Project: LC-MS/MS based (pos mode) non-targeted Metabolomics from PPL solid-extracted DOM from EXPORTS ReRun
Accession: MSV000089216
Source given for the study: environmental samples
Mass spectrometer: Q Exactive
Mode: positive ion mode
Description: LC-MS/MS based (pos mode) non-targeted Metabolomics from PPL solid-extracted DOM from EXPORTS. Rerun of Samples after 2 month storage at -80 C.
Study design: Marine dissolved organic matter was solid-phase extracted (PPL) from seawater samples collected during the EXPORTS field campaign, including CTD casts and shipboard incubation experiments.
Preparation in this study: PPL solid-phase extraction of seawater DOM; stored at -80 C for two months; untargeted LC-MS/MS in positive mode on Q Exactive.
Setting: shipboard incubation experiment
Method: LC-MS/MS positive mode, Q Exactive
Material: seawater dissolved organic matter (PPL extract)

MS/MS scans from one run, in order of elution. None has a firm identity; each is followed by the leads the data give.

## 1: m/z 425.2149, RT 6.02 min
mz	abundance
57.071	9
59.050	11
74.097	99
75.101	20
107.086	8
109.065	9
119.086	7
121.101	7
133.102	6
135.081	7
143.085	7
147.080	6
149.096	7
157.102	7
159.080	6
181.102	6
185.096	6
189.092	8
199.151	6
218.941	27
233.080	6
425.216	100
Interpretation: Ion formula probably C20H34NaO8+. This ion alone may not settle the call. Much of the strong signal is not assigned to this ion.

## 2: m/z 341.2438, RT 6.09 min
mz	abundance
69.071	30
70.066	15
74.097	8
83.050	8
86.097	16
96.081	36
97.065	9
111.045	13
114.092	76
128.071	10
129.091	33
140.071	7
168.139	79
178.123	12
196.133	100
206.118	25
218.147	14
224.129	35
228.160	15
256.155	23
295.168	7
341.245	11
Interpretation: Likely formula C18H32N2O4 ([M+H]+, ion C18H33N2O4+).
Peak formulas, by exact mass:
  69.071 C5H9+
  70.066 C4H8N+
  74.097 C4H12N+
  83.050 C5H7O+
  86.097 C5H12N+
  96.081 C6H10N+
  97.065 C6H9O+
  111.045 C6H7O2+
  114.092 C6H12NO+
  128.071 C6H10NO2+
  129.091 C7H13O2+
  140.071 C7H10NO2+
  168.139 C10H18NO+
  178.123 C11H16NO+
  196.133 C11H18NO2+
  224.129 C12H18NO3+
  228.160 C12H22NO3+
  256.155 C13H22NO4+ loss of C5H11N
  341.245 precursor

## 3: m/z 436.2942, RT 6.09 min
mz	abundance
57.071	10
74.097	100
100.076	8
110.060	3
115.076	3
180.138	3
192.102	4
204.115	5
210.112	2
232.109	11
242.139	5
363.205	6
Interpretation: Fragments with one fitting formula: 100.076 C5H10NO+, 74.097 C4H12N+. No confident formula. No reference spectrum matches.

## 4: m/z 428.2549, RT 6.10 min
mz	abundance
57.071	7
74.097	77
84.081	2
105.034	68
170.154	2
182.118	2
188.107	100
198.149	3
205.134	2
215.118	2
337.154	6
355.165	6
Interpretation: Candidate ion formulas, none certain: C24H34N3O4+ (85% of fragment height). The first would be C24H33N3O4 as [M+H]+. Under C24H34N3O4+: main product ions: 355.165 C20H23N2O4+, 188.107 C12H14NO+, 105.034 C7H5O+, 74.097 C4H12N+, 57.071 C4H9+. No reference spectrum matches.

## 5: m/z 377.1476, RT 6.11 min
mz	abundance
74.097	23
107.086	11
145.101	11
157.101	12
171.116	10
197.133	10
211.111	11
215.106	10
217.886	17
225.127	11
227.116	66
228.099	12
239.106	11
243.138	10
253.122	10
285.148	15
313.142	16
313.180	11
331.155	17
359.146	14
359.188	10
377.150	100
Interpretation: Fragments with one fitting formula: 145.101 C11H13+, 107.086 C8H11+, 74.097 C4H12N+. No confident formula. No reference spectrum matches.

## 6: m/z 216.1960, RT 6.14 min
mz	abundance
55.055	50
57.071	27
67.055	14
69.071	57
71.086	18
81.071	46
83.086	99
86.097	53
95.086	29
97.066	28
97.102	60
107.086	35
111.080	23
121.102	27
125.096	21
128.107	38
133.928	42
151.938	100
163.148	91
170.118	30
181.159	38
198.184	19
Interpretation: The ion is C12H26NO2+.
Peak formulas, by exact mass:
  55.055 C4H7+
  57.071 C4H9+
  67.055 C5H7+
  69.071 C5H9+
  71.086 C5H11+
  81.071 C6H9+
  83.086 C6H11+
  95.086 C7H11+
  97.066 C6H9O+
  97.102 C7H13+
  107.086 C8H11+
  111.080 C7H11O+
  121.102 C9H13+ loss of C3H13NO2
  163.148 C12H19+ loss of 2 H2O + NH3
  181.159 C12H21O+ loss of H2O + NH3

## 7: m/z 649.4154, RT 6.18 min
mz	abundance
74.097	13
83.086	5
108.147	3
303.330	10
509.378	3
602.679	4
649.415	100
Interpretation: The ion is C32H58N4NaO8+. This ion alone may not settle the call.

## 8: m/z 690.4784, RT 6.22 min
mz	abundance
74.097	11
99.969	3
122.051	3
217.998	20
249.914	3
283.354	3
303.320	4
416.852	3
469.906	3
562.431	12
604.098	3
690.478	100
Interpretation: Likely formula C35H65N5O7 ([M+Na]+, ion C35H65N5NaO7+). Likely class: Fatty Acyls. This ion alone may not settle the call.
Peak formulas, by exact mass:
  74.097 C4H12N+
  562.431 C29H57N5NaO4+
  690.478 precursor

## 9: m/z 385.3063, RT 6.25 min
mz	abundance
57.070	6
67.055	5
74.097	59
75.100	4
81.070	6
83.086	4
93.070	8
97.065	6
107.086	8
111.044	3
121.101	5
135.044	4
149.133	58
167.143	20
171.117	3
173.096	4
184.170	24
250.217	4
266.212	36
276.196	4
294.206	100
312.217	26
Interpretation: Fragments with one fitting formula: 167.143 C11H19O+, 149.133 C11H17+, 121.101 C9H13+, 107.086 C8H11+, 97.065 C6H9O+, 93.070 C7H9+, 81.070 C6H9+, 74.097 C4H12N+, 57.070 C4H9+. Candidate ion formulas, none certain: C21H41N2O4+ (75% of fragment height). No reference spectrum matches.

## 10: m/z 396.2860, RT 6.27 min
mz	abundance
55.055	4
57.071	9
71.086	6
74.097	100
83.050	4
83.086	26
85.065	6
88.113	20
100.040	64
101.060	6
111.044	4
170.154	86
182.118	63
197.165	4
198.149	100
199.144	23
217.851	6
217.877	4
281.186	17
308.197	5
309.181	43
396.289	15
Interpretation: Likely formula C21H37N3O4 ([M+H]+, ion C21H38N3O4+).
Peak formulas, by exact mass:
  57.071 C4H9+
  71.086 C5H11+
  74.097 C4H12N+
  83.086 C6H11+
  85.065 C5H9O+
  88.113 C5H14N+
  100.040 C4H6NO2+
  101.060 C5H9O2+
  111.044 C6H7O2+
  170.154 C10H20NO+
  182.118 C10H16NO2+
  198.149 C11H20NO2+
  199.144 C10H19N2O2+
  396.289 precursor

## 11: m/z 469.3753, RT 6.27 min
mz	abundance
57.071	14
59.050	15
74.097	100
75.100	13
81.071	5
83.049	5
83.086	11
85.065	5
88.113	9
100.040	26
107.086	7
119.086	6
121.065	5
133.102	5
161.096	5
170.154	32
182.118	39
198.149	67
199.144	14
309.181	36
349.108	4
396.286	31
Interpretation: Fragments with one fitting formula: 170.154 C10H20NO+, 121.065 C8H9O+, 119.086 C9H11+, 107.086 C8H11+, 100.040 C4H6NO2+, 88.113 C5H14N+, 85.065 C5H9O+, 83.086 C6H11+, 83.049 C5H7O+, 74.097 C4H12N+, 59.050 C3H7O+. Candidate ion formulas, none certain: C25H49N4O4+ (82% of fragment height). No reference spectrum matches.

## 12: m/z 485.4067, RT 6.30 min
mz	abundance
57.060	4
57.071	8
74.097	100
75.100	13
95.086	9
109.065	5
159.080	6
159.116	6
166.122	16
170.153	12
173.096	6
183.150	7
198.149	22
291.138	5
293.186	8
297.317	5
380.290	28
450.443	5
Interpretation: Fragments with one fitting formula: 109.065 C7H9O+, 95.086 C7H11+, 74.097 C4H12N+. Candidate ion formulas, none certain: C26H53N4O4+ (49% of fragment height). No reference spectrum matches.

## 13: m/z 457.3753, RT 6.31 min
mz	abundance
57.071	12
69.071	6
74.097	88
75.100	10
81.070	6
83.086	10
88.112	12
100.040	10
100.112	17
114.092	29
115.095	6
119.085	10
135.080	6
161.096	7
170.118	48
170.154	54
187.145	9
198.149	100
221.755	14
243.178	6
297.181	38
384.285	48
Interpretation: Fragments with one fitting formula: 170.118 C9H16NO2+, 114.092 C6H12NO+, 100.112 C6H14N+, 100.040 C4H6NO2+, 88.112 C5H14N+, 83.086 C6H11+, 81.070 C6H9+, 74.097 C4H12N+, 69.071 C5H9+. No confident formula. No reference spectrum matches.

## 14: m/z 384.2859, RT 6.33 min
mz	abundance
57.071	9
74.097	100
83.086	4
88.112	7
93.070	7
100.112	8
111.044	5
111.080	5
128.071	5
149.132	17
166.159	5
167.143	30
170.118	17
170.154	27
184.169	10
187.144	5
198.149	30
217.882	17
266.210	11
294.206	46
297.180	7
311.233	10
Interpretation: Likely formula C20H37N3O4 ([M+H]+, ion C20H38N3O4+).
Peak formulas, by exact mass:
  57.071 C4H9+
  74.097 C4H12N+
  83.086 C6H11+
  88.112 C5H14N+
  93.070 C7H9+
  100.112 C6H14N+
  111.044 C6H7O2+
  111.080 C7H11O+
  128.071 C6H10NO2+
  149.132 C11H17+
  166.159 C11H20N+
  167.143 C11H19O+
  170.118 C9H16NO2+
  170.154 C10H20NO+
  184.169 C11H22NO+
  187.144 C9H19N2O2+
  198.149 C11H20NO2+
  294.206 C17H28NO3+ loss of C3H10N2O

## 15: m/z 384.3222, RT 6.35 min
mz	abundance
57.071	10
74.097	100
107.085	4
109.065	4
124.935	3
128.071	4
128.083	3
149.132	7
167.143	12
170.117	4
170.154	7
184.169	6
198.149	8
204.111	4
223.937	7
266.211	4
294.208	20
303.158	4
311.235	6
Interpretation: Likely N,N'-dibutyl-2-(2-ethylhexanoylamino)pentanediamide, CCCCNC(=O)CCC(NC(=O)C(CC)CCCC)C(=O)NCCCC (C21H41N3O3, [M+H]+).
Structure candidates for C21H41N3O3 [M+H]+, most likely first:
  N,N'-dibutyl-2-(2-ethylhexanoylamino)pentanediamide, CCCCNC(=O)CCC(NC(=O)C(CC)CCCC)C(=O)NCCCC 0.72
  none of these 0.28
Peak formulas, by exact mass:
  57.071 C4H9+ (piece *CCCC)
  74.097 C4H12N+ (piece *NCCCC)
  107.085 C8H11+
  149.132 C11H17+
  167.143 C11H19O+
  170.154 C10H20NO+
  184.169 C11H22NO+
  198.149 C11H20NO2+
  311.235 C17H31N2O3+ loss of C4H11N
